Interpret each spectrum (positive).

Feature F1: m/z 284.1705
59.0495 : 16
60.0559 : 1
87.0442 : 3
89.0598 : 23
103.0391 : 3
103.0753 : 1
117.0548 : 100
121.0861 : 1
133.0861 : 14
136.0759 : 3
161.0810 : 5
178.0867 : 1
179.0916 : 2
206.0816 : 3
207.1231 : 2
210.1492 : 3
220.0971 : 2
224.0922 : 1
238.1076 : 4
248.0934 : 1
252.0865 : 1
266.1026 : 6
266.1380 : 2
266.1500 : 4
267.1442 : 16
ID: Tentatively COC(=O)COCCOCCOCCOCCO (C11H22O7, [M+NH4]+). (p = 0.67). RT 330 s.
Structure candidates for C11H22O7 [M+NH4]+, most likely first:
  0.67 COC(=O)COCCOCCOCCOCCO
  0.33 not listed
Assigned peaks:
  267.1442 C11H23O7+ (loss of NH3)
  133.0861 C6H13O3+
  117.0548 C5H9O3+
  89.0598 C4H9O2+
  59.0495 C3H7O+

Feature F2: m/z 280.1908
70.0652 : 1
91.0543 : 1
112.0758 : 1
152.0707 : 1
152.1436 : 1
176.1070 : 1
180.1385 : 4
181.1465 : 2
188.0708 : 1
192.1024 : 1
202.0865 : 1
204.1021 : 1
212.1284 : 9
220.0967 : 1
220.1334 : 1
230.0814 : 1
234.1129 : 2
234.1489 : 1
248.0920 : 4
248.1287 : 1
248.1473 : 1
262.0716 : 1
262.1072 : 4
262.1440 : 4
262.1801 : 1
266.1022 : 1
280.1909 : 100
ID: Ion formula probably C16H26NO3+. (p = 0.81). RT 331 s.
Assigned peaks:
  280.1909 C16H26NO3+ (precursor)
  262.1801 C16H24NO2+ (loss of H2O)
  234.1489 C14H20NO2+ (loss of C2H6O)
  220.1334 C13H18NO2+ (loss of C3H8O)
  212.1284 C11H18NO3+ (loss of C5H8)
  192.1024 C11H14NO2+ (loss of C5H12O)
  180.1385 C11H18NO+
  176.1070 C11H14NO+
  152.1436 C10H18N+
  152.0707 C8H10NO2+
  112.0758 C6H10NO+
  91.0543 C7H7+
  70.0652 C4H8N+

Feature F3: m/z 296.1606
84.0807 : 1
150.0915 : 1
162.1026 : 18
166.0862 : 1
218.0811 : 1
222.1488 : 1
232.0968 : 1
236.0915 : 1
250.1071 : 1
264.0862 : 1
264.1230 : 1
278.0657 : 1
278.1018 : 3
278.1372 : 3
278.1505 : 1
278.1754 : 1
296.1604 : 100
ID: Ion formula probably C14H22N3O4+. Another ion of the same compound would help confirm this. (p = 0.63). RT 333 s.
Assigned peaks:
  296.1604 C14H22N3O4+ (precursor)
  278.1505 C14H20N3O3+ (loss of H2O)
  250.1071 C13H16NO4+ (loss of CH6N2)
  236.0915 C12H14NO4+ (loss of C2H8N2)
  232.0968 C13H14NO3+ (loss of CH8N2O)
  222.1488 C13H20NO2+ (loss of CH2N2O2)
  218.0811 C12H12NO3+ (loss of C2H10N2O)
  162.1026 C9H12N3+
  84.0807 C5H10N+

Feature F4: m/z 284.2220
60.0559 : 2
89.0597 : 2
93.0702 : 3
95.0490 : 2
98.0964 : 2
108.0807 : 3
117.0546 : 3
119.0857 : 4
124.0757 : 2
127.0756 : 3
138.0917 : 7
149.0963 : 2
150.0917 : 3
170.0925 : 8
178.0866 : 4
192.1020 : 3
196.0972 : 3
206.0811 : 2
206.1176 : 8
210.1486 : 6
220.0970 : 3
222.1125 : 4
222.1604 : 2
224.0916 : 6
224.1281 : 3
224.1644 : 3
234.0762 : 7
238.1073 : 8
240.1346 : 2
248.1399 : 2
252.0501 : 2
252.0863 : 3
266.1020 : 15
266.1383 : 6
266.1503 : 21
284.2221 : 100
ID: Ion formula probably C16H30NO3+. RT 334 s.

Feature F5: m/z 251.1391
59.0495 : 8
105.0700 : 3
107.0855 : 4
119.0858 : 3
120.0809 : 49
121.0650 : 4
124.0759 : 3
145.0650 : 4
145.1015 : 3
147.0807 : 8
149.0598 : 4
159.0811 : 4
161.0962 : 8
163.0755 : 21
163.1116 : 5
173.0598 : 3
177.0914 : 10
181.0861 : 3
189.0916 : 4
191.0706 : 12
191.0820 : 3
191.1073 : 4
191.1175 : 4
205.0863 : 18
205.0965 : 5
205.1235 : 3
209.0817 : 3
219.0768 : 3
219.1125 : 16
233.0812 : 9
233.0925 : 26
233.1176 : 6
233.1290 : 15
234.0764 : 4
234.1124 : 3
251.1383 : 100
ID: Ion C13H19N2O3+, likely [M+H]+ of C13H18N2O3; structure open. (p = 0.83). RT 337 s.
Assigned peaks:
  251.1383 C13H19N2O3+ (precursor)
  234.1124 C13H16NO3+ (loss of NH3)
  233.1290 C13H17N2O2+ (loss of H2O)
  219.1125 C12H15N2O2+ (loss of CH4O)
  205.0965 C11H13N2O2+ (loss of C2H6O)
  205.0863 C12H13O3+ (loss of CH6N2)
  191.1175 C11H15N2O+ (loss of C2H4O2)
  191.1073 C12H15O2+ (loss of CH4N2O)
  191.0820 C10H11N2O2+ (loss of C3H8O)
  191.0706 C11H11O3+ (loss of C2H8N2)
  189.0916 C12H13O2+ (loss of CH6N2O)
  181.0861 C10H13O3+ (loss of C3H6N2)
  177.0914 C11H13O2+ (loss of C2H6N2O)
  173.0598 C11H9O2+ (loss of C2H10N2O)
  163.1116 C11H15O+ (loss of C2H4N2O2)
  163.0755 C10H11O2+ (loss of C3H8N2O)
  161.0962 C11H13O+ (loss of C2H6N2O2)
  159.0811 C11H11O+ (loss of C2H8N2O2)
  149.0598 C9H9O2+
  147.0807 C10H11O+
  145.1015 C11H13+
  145.0650 C10H9O+
  124.0759 C7H10NO+
  121.0650 C8H9O+
  120.0809 C8H10N+
  119.0858 C9H11+
  107.0855 C8H11+
  105.0700 C8H9+
  59.0495 C3H7O+

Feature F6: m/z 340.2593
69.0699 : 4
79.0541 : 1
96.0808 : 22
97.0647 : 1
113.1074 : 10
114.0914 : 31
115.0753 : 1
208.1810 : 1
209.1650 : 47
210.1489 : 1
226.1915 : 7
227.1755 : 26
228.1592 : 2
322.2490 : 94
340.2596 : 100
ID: [M+H]+ of C18H33N3O3, probably O=C1CCCCCNC(=O)CCCCCNC(=O)CCCCCN1. Likely class: Lactams. (p = 0.75). RT 337 s.
Structure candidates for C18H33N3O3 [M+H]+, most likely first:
  0.75 O=C1CCCCCNC(=O)CCCCCNC(=O)CCCCCN1
  0.25 not listed
Assigned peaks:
  340.2596 C18H34N3O3+ (precursor)
  322.2490 C18H32N3O2+ (loss of H2O)
  227.1755 C12H23N2O2+
  226.1915 C12H24N3O+
  209.1650 C12H21N2O+
  114.0914 C6H12NO+
  113.1074 C6H13N2+
  96.0808 C6H10N+

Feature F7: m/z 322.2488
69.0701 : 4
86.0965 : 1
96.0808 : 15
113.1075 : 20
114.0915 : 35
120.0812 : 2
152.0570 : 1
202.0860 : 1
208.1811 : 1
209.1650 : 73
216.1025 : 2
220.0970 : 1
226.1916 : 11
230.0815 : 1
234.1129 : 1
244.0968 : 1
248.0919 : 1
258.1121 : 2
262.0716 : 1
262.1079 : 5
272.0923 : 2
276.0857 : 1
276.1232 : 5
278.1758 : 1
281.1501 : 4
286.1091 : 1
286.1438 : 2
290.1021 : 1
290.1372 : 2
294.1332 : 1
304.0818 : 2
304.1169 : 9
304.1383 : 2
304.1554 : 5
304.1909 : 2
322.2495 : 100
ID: Ion formula probably C18H32N3O2+. (p = 0.83). RT 337 s.
Assigned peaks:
  322.2495 C18H32N3O2+ (precursor)
  226.1916 C12H24N3O+ (loss of C6H8O)
  209.1650 C12H21N2O+
  114.0915 C6H12NO+
  113.1075 C6H13N2+
  96.0808 C6H10N+
  69.0701 C5H9+

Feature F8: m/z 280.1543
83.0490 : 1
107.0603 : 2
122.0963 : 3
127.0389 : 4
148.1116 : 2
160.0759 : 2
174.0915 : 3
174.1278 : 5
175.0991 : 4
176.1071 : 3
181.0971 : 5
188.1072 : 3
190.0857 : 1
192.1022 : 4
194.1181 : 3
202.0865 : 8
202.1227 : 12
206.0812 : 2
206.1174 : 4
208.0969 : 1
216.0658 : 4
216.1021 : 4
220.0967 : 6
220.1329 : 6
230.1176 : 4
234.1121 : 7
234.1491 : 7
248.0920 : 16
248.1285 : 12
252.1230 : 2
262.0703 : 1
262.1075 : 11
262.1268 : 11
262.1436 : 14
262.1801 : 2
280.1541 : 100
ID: Composition C15H22NO4+; not identified further. (p = 1.00). RT 338 s.
Assigned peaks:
  280.1541 C15H22NO4+ (precursor)
  262.1436 C15H20NO3+ (loss of H2O)
  252.1230 C13H18NO4+ (loss of C2H4)
  248.1285 C14H18NO3+ (loss of CH4O)
  234.1491 C14H20NO2+ (loss of CH2O2)
  234.1121 C13H16NO3+ (loss of C2H6O)
  230.1176 C14H16NO2+ (loss of CH6O2)
  220.1329 C13H18NO2+ (loss of C2H4O2)
  220.0967 C12H14NO3+ (loss of C3H8O)
  216.1021 C13H14NO2+ (loss of C2H8O2)
  208.0969 C11H14NO3+ (loss of C4H8O)
  206.1174 C12H16NO2+ (loss of C3H6O2)
  206.0812 C11H12NO3+ (loss of C4H10O)
  202.1227 C13H16NO+ (loss of C2H6O3)
  202.0865 C12H12NO2+ (loss of C3H10O2)
  194.1181 C11H16NO2+ (loss of C4H6O2)
  192.1022 C11H14NO2+ (loss of C4H8O2)
  190.0857 C11H12NO2+ (loss of C4H10O2)
  188.1072 C12H14NO+ (loss of C3H8O3)
  176.1071 C11H14NO+
  175.0991 C11H13NO+•
  174.1278 C12H16N+
  174.0915 C11H12NO+
  160.0759 C10H10NO+
  148.1116 C10H14N+
  127.0389 C6H7O3+
  122.0963 C8H12N+
  83.0490 C5H7O+

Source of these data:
Listed for the study as a whole: Synechococcus, environmental samples
Acquired on: Q Exactive
Preparation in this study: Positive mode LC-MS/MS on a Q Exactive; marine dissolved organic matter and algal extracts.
Method: positive mode MS/MS, Q Exactive
Title: DOM Interlab-LCMS 2021 - lab22
Keywords: interlab study, DOM
